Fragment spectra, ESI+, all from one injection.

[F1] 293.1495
strong (>30%): 248.0917 [C13H14NO4+ (C2H7N lost)]
medium (5-30%): 206.0811 [C11H12NO3+ (C4H9NO lost)]
weak (<5%): 97.9899
Call: Ion formula probably C15H21N2O4+. (p = 0.68). It comes off at 183 s.

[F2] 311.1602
strong (>30%): 194.1175 [C11H16NO2+ (C4H7NO3 lost)]
medium (5-30%): 83.0853 [C6H11+] 125.0474 126.0548 [C6H8NO2+ (C9H15NO3 lost)] 149.0268 170.0813 [C8H12NO3+ (C7H11NO2 lost)] 180.9996 221.1891 225.2607 237.0229 237.1599 [C13H21N2O2+ (C2H2O3 lost)] 255.0966 265.0183 265.1541 311.1603 [C15H23N2O5+ precursor]
Call: Likely formula C15H22N2O5 ([M+H]+, ion C15H23N2O5+). Likely class: Carboxylic acids and derivatives. (p = 0.74). It comes off at 200 s.

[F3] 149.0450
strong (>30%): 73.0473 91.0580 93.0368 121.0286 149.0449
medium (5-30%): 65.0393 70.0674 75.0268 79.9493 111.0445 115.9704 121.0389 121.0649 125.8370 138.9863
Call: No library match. Formula: undetermined. Low-mass fragments fit 111.0445 C6H7O2+. It comes off at 195 s.

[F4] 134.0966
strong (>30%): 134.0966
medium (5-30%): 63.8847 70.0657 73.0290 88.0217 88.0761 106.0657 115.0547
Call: The ion is C9H12N+. It comes off at 199 s.

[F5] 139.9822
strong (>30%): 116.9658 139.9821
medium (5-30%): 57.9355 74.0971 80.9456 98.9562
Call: Likely inorganic or metal-containing ion. (p = 0.65). It comes off at 181 s.

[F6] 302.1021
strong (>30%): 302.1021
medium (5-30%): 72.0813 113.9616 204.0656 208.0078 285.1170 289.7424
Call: The ion is C16H16NO5+. This scan alone may not settle the call. It comes off at 185 s.

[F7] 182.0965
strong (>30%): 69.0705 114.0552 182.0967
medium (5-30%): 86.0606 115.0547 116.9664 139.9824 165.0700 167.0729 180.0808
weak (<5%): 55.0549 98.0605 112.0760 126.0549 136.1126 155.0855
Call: Likely formula C13H11N ([M+H]+, ion C13H12N+). It comes off at 199 s.

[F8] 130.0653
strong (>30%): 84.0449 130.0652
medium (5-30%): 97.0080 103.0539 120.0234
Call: Ion formula probably C9H8N+. Much of the strong signal is not assigned to this ion. It comes off at 202 s.

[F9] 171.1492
strong (>30%): 72.0450 [C3H6NO+ (C6H13N lost)] 89.0714 [C3H9N2O+ (C6H10 lost)] 171.1492 [C9H19N2O+ precursor]
medium (5-30%): 55.0549 [C4H7+ (C5H12N2O lost)] 83.0860 [C6H11+ (C3H8N2O lost)] 100.1125 [C6H14N+ (C3H5NO lost)]
weak (<5%): 88.9026 142.1460 148.9771
Call: Likely formula C9H18N2O ([M+H]+, ion C9H19N2O+). (p = 0.90). It comes off at 197 s.
Possible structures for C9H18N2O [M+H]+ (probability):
3-Cyclohexyl-1,1-dimethylurea, CN(C)C(=O)NC1CCCCC1: 0.28
something else: 0.72

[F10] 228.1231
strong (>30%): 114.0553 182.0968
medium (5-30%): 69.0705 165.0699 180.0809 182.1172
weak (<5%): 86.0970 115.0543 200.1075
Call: Ion formula probably C11H18NO4+. It comes off at 196 s.

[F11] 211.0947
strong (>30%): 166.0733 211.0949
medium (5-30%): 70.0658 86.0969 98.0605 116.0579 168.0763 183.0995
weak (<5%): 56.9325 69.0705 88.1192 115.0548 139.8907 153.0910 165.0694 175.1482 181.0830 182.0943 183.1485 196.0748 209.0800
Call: The ion is C14H12NO+. What was isolated is the M+1 isotope of that ion. It comes off at 198 s.

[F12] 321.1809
strong (>30%): 74.0971 [C4H12N+] 248.0929 [C13H14NO4+ (C4H11N lost)]
medium (5-30%): 55.0303 57.0706 [C4H9+] 173.0592 [C11H9O2+ (C6H16N2O2 lost)] 182.0297 206.0839 219.1380 [C14H19O2+ (C3H6N2O2 lost)] 219.1580 219.1782 219.2026 220.0990 220.1291 220.1623 303.3231
Call: Likely formula C17H24N2O4 ([M+H]+, ion C17H25N2O4+). This scan alone may not settle the call. (p = 0.74). It comes off at 193 s.
Possible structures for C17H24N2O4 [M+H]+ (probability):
CC(C)(C)NC(=O)C(CCC(=O)O)NC(=O)Cc1ccccc1: 0.11
CC(C)CNC(=O)C(CCC(=O)O)NC(=O)Cc1ccccc1: 0.06
N-butyl-3-cyclohexyl-2-hydroxy-5-nitrobenzamide, CCCCNC(=O)c1cc([N+](=O)[O-])cc(C2CCCCC2)c1O: 0.04
something else: 0.79

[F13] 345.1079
strong (>30%): 218.8159 299.1018 309.0866 [C17H13N2O4+ (2 H2O lost)] 327.0976 [C17H15N2O5+ (H2O lost)]
medium (5-30%): 182.0598 [C12H8NO+ (C5H9NO5 lost)] 196.0148 213.0639 227.0810 [C13H11N2O2+ (C4H6O4 lost)] 251.0823 [C15H11N2O2+ (C2H6O4 lost)] 255.0764 [C14H11N2O3+ (C3H6O3 lost)] 281.0918 [C16H13N2O3+ (CH2O2 + H2O lost)] 291.0757 303.3316
Call: Likely formula C17H16N2O6 ([M+H]+, ion C17H17N2O6+). (p = 0.78). It comes off at 188 s.
Possible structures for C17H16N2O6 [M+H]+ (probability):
O=C(O)c1cc2c([nH]c3ccccc32)c(C(=O)CC(O)C(O)CO)n1 (in silico): 0.11
O=Cc1cc2c([nH]c3ccccc32)c(C(=O)C(O)C(O)C(O)CO)n1 (in silico): 0.03
something else: 0.86

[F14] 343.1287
strong (>30%): 283.1084 [C16H15N2O3+ (C2H4O2 lost)] 311.1026 [C17H15N2O4+ (CH4O lost)]
medium (5-30%): 251.0807 265.0967 [C16H13N2O2+ (C2H6O3 lost)] 293.0922 [C17H13N2O3+ (CH6O2 lost)]
weak (<5%): 185.8472 213.0644 242.9325 269.9189
Call: Likely formula C18H18N2O5 ([M+H]+, ion C18H19N2O5+). (p = 0.89). It comes off at 182 s.

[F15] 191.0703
strong (>30%): 117.0701 [C9H9+ (C2H2O3 lost)] 163.1120
medium (5-30%): 57.0341 [C3H5O+ (C8H6O2 lost)] 79.0547 [C6H7+ (C5H4O3 lost)] 91.0546 [C7H7+ (C4H4O3 lost)] 107.0495 [C7H7O+ (C4H4O2 lost)] 107.0855 [C8H11+ (C3O3 lost)] 116.9665 121.1014 131.0851 135.1165 139.9817 145.0647 [C10H9O+ (CH2O2 lost)] 145.1014 167.9768 173.0601 [C11H9O2+ (H2O lost)] 173.0959 191.0696 [C11H11O3+ precursor]
weak (<5%): 55.0185 81.0702 93.0702 [C7H9+ (C4H2O3 lost)] 115.0543 [C9H7+ (C2H4O3 lost)] 119.0854 [C9H11+ (C2O3 lost)] 135.0796 149.0950 154.9695 163.0751 [C10H11O2+ (CO lost)] 173.0439 180.0786
Call: The ion is C11H11O3+. This scan alone may not settle the call. (p = 0.98). It comes off at 187 s.

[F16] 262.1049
strong (>30%): 86.0969 [C5H12N+ (C7H5NaO4 lost)] 120.0809 [C8H10N+ (C4H7NaO4 lost)] 121.0846 189.1468 244.0941 [C12H15NNaO3+ (H2O lost)] 262.1062 [C12H17NNaO4+ precursor]
medium (5-30%): 72.0451 [C3H6NO+ (C9H11NaO3 lost)] 87.1002 105.0702 [C8H9+ (C4H8NNaO4 lost)] 114.0916 [C6H12NO+ (C6H5NaO3 lost)] 115.0955 216.1003 [C11H15NNaO2+ (CH2O2 lost)] 217.1416 222.9849 232.0950 [C11H15NNaO3+ (CH2O lost)] 234.1681
weak (<5%): 106.0739 133.0843 160.1688 187.2118 188.1431 200.1056
Call: Likely formula C12H17NO4 ([M+Na]+, ion C12H17NNaO4+). Likely class: Carboxylic acids and derivatives. (p = 0.80). It comes off at 187 s.

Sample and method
Listed for the study as a whole: Botrytis cinerea, Bacillus subtilis
Instrument: Q Exactive HF
Method: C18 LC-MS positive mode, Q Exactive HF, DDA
Data set: Botrytis-Bacillus - Interaction
Keywords: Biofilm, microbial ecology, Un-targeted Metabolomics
